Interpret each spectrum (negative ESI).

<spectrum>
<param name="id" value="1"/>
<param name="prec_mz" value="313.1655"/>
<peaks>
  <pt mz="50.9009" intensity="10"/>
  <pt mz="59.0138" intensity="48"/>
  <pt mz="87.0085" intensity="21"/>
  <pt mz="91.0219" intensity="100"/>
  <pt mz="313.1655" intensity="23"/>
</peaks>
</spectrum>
Best ion formula, uncertain: C16H25O6-. A better scan would help confirm this. The spectrum may be mixed. Retention 514 s. Energy setting: 30.

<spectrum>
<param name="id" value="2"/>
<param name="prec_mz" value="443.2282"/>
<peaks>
  <pt mz="59.0138" intensity="100" label="C2H3O2-"/>
  <pt mz="87.0088" intensity="39" label="C3H3O3-"/>
  <pt mz="163.9826" intensity="39"/>
  <pt mz="245.1904" intensity="37" label="C17H25O-"/>
  <pt mz="324.2920" intensity="40"/>
</peaks>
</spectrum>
Best ion formula, uncertain: C22H35O9-. Another ion of the same compound would help confirm this. The spectrum may be mixed. Retention 514 s. Energy setting: 30.

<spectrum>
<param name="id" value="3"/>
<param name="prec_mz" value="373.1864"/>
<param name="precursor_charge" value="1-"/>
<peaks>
  <pt mz="57.0348" intensity="17" label="C3H5O-"/>
  <pt mz="59.0138" intensity="100" label="C2H3O2-"/>
  <pt mz="87.0089" intensity="30" label="C3H3O3-"/>
  <pt mz="96.9990" intensity="17"/>
  <pt mz="171.1043" intensity="17"/>
  <pt mz="237.7422" intensity="18"/>
  <pt mz="256.8212" intensity="17"/>
  <pt mz="365.9258" intensity="22"/>
</peaks>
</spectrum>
Best ion formula, uncertain: C18H29O8-. Retention 514 s. Energy setting: 30.

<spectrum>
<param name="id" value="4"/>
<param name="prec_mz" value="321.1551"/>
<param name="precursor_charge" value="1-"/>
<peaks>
  <pt mz="59.0140" intensity="100" label="C2H3O2-"/>
  <pt mz="99.0445" intensity="33" label="C5H7O2-"/>
  <pt mz="113.0606" intensity="46" label="C6H9O2-"/>
  <pt mz="134.8318" intensity="39"/>
</peaks>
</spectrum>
Best ion formula, uncertain: C14H25O8-. Retention 514 s. Energy setting: 30.

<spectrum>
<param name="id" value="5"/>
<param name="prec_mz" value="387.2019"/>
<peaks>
  <pt mz="59.0138" intensity="100" label="C2H3O2-"/>
  <pt mz="87.0091" intensity="23" label="C3H3O3-"/>
  <pt mz="99.0452" intensity="18" label="C5H7O2-"/>
  <pt mz="141.0172" intensity="26"/>
  <pt mz="158.0993" intensity="19"/>
  <pt mz="159.9777" intensity="17"/>
  <pt mz="221.2638" intensity="16"/>
  <pt mz="387.2033" intensity="39" label="C19H31O8- (precursor)"/>
</peaks>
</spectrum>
Best ion formula, uncertain: C19H31O8-. The spectrum may be mixed. Retention 514 s. Energy setting: 30.

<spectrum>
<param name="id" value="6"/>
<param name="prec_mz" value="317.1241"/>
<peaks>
  <pt mz="57.0347" intensity="19" label="C3H5O-"/>
  <pt mz="59.0136" intensity="100" label="C2H3O2-"/>
  <pt mz="73.0294" intensity="16" label="C3H5O2-"/>
  <pt mz="74.9610" intensity="15"/>
  <pt mz="87.0086" intensity="29" label="C3H3O3-"/>
  <pt mz="99.0451" intensity="48" label="C5H7O2-"/>
  <pt mz="143.0716" intensity="23" label="C7H11O3-"/>
  <pt mz="235.9738" intensity="15"/>
</peaks>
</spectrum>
Ion formula C14H21O8-; adduct and structure open. A better scan would help confirm this. The spectrum may be mixed. Retention 514 s. Energy setting: 30.

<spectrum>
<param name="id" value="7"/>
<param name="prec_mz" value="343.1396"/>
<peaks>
  <pt mz="59.0139" intensity="100" label="C2H3O2-"/>
  <pt mz="87.0087" intensity="39" label="C3H3O3-"/>
  <pt mz="283.2645" intensity="29"/>
  <pt mz="343.1375" intensity="24" label="C16H23O8- (precursor)"/>
</peaks>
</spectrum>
Best ion formula, uncertain: C16H23O8-. A better scan would help confirm this. The spectrum may be mixed. Retention 514 s. Energy setting: 30.

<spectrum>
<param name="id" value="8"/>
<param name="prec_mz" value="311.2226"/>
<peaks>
  <pt mz="65.9882" intensity="31"/>
  <pt mz="223.2074" intensity="62" label="C15H27O-"/>
  <pt mz="311.2223" intensity="100" label="C18H31O4- (precursor)"/>
</peaks>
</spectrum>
Ion formula C18H31O4-; adduct and structure open. A better scan would help confirm this. The spectrum may be mixed. Retention 513 s. Energy setting: 30.

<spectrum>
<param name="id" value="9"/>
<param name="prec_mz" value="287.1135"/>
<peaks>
  <pt mz="57.0344" intensity="6" label="C3H5O-"/>
  <pt mz="59.0138" intensity="100" label="C2H3O2-"/>
  <pt mz="87.0090" intensity="5" label="C3H3O3-"/>
  <pt mz="185.9635" intensity="7"/>
  <pt mz="203.9738" intensity="10"/>
  <pt mz="227.9730" intensity="15"/>
  <pt mz="287.1145" intensity="10" label="C13H19O7- (precursor)"/>
</peaks>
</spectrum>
Best ion formula, uncertain: C13H19O7-. The spectrum may be mixed. Retention 514 s. Energy setting: 30.

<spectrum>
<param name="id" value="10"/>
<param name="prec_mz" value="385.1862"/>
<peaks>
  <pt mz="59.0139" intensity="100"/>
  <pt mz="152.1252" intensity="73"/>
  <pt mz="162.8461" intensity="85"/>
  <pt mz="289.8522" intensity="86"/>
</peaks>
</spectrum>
Best ion formula, uncertain: C19H29O8-. Much of the strong signal is not assigned to this ion. The spectrum may be mixed. Retention 513 s. Energy setting: 30.

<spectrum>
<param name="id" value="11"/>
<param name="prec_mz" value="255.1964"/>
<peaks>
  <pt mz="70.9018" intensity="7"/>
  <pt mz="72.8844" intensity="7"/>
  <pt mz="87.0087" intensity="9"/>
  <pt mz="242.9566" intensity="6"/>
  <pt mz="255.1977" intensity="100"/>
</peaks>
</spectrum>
Ion formula C15H27O3-; adduct and structure open. The spectrum may be mixed. Retention 514 s. Energy setting: 30.

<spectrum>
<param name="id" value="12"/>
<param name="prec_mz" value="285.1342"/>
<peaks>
  <pt mz="59.0140" intensity="100" label="C2H3O2-"/>
  <pt mz="85.9661" intensity="31"/>
  <pt mz="87.0087" intensity="52" label="C3H3O3-"/>
</peaks>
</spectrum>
Ion C14H21O6-, likely [M-H]- of C14H22O6; structure open. The spectrum may be mixed. Retention 514 s. Energy setting: 30.

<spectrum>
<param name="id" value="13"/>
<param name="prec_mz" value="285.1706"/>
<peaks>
  <pt mz="59.0139" intensity="100" label="C2H3O2-"/>
  <pt mz="87.0088" intensity="31" label="C3H3O3-"/>
  <pt mz="121.0295" intensity="31" label="C7H5O2-"/>
</peaks>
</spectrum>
Best ion formula, uncertain: C15H25O5-. The spectrum may be mixed. Retention 513 s. Energy setting: 30.

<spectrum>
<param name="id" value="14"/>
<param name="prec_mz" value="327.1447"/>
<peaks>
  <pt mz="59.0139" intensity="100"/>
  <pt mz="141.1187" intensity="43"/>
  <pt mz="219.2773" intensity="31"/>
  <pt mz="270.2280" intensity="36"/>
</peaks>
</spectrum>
Best ion formula, uncertain: C16H23O7-. The spectrum may be mixed. Retention 513 s. Energy setting: 30.

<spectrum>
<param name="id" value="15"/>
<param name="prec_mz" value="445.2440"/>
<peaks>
  <pt mz="59.0139" intensity="100" label="C2H3O2-"/>
  <pt mz="178.9399" intensity="28"/>
  <pt mz="427.0097" intensity="25"/>
  <pt mz="445.2480" intensity="31" label="C22H37O9- (precursor)"/>
</peaks>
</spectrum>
Best ion formula, uncertain: C22H37O9-. A better scan would help confirm this. The spectrum may be mixed. Retention 513 s. Energy setting: 30.

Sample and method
Source: Caenorhabditis elegans
Acquired on: Thermo Orbitrap ID-X Tribrid
Sample metadata: method: negative mode lipidomics, C18; time: day 1 adult; genotype: osm-8(dr170) mutant; medium: NGM plates with OP50, 51 mM NaCl; material: whole worms (day 1 adults); sample source: C.Elegans tissue
Dataset: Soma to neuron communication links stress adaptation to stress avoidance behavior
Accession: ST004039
